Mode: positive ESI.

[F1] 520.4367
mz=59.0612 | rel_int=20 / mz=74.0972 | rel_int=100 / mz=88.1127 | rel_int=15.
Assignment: Fragments with one fitting formula: 88.1127 C5H14N+, 74.0972 C4H12N+, 59.0612 C2H7N2+. Retention 990 s.

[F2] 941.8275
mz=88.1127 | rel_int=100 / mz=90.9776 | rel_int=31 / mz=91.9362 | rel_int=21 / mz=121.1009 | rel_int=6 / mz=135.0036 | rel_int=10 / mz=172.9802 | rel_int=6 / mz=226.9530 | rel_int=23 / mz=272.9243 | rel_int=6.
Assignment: Fragments with one fitting formula: 121.1009 C9H13+, 88.1127 C5H14N+. Retention 999 s.

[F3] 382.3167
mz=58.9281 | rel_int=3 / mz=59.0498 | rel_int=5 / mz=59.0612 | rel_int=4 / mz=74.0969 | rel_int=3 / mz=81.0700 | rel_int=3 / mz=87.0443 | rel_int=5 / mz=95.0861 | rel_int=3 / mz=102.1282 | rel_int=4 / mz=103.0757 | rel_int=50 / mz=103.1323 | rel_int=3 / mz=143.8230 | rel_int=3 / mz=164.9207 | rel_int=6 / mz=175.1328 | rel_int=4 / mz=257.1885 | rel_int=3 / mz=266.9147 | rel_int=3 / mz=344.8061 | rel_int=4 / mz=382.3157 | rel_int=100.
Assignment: Fragments with one fitting formula: 102.1282 C6H16N+, 95.0861 C7H11+, 87.0443 C4H7O2+, 81.0700 C6H9+, 74.0969 C4H12N+, 59.0612 C2H7N2+, 59.0498 C3H7O+. Retention 1036 s.

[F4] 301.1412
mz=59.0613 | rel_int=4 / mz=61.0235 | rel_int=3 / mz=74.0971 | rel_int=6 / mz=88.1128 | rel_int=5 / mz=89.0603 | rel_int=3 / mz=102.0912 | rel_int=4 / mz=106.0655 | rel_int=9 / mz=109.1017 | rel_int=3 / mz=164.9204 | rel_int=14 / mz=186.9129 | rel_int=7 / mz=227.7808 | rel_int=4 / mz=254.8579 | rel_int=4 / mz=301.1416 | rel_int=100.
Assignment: Fragments with one fitting formula: 109.1017 C8H13+, 106.0655 C7H8N+, 89.0603 C4H9O2+, 88.1128 C5H14N+, 74.0971 C4H12N+, 59.0613 C2H7N2+. Retention 1044 s.

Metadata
Sample metadata: run type: pooled QC
Dataset: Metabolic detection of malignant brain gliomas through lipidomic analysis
